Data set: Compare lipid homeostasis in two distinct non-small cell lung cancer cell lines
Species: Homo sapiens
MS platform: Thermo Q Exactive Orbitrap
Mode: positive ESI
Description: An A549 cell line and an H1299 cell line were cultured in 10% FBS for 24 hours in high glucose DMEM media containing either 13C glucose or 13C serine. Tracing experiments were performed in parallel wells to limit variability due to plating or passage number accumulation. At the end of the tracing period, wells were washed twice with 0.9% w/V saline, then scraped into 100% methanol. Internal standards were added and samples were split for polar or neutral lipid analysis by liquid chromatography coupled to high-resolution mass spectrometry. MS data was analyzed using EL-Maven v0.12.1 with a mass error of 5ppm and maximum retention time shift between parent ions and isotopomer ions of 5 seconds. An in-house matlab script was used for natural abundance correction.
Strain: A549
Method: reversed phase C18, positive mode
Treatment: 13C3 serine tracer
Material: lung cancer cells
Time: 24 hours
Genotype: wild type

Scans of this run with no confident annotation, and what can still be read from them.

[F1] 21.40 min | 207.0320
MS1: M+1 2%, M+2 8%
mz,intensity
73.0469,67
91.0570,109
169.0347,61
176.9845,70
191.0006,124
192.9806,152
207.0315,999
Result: Reads as metal adduct ion.

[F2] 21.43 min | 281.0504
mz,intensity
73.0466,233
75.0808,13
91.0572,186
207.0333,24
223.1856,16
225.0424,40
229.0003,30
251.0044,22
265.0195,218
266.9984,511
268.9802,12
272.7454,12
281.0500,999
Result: Reads as siloxane background ion.

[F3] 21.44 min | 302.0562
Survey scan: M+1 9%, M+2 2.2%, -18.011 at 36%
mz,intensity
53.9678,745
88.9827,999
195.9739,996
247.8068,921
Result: Reads as inorganic or metal-containing ion.

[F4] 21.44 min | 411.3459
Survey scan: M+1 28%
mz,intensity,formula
51.0599,182,
51.9278,201,
52.8982,187,
57.0699,999,C4H9+
59.0210,202,
60.9383,182,
71.0853,677,C5H11+
81.0697,404,C6H9+
85.1009,520,C6H13+
95.0854,939,C7H11+
155.1424,376,C10H19O+
171.0659,235,
173.0314,222,
183.1740,328,C12H23O+
411.3445,504,precursor
Result: Ion formula probably C25H47O4+.

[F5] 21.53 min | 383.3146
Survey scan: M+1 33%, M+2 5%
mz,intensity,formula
57.0700,770,C4H9+
71.0854,999,C5H11+
81.0696,625,C6H9+
85.1011,606,C6H13+
95.0855,706,C7H11+
121.1061,166,
137.1319,246,C10H17+
155.1426,652,C10H19O+
207.1283,167,
251.9007,184,
299.8146,178,
313.2047,172,
Result: Ion formula probably C23H43O4+.

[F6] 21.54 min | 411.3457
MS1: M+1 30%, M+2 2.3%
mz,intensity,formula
57.0699,881,C4H9+
71.0852,999,C5H11+
81.0698,529,C6H9+
95.0854,859,C7H11+
109.1006,364,C8H13+
155.1428,366,C10H19O+
165.9820,288,
176.2229,344,
183.1745,524,C12H23O+
190.8161,274,
223.9365,282,
287.7380,270,
356.4312,336,
358.7874,382,
411.3456,508,precursor
Result: Ion formula probably C25H47O4+.

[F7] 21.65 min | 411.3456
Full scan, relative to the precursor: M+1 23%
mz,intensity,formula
53.0714,176,
57.0700,999,C4H9+
71.0852,857,C5H11+
81.0695,413,C6H9+
85.1012,492,C6H13+
95.0853,931,C7H11+
155.1431,361,C10H19O+
183.1748,250,C12H23O+
411.3461,728,precursor
Result: Ion formula probably C25H47O4+.

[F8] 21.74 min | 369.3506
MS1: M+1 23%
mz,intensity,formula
52.8992,136,
57.0699,167,C4H9+
62.9249,129,
67.0541,200,C5H7+
81.0698,251,C6H9+
83.0856,209,C6H11+
95.0850,454,C7H11+
101.0361,143,
109.1008,362,C8H13+
123.1165,154,C9H15+
135.1164,394,C10H15+
147.1165,694,C11H15+
159.1165,169,C12H15+
161.1317,552,C12H17+
189.2259,171,
369.3496,999,precursor
Result: [M+H-2H2O]+ of C27H48O2; a weak lead is 5-beta-cholestan-3-beta,6-beta-diol, CC(C)CCCC(C)C1CCC2C3CC(O)C4CC(O)CCC4(C)C3CCC12C or something close to it.
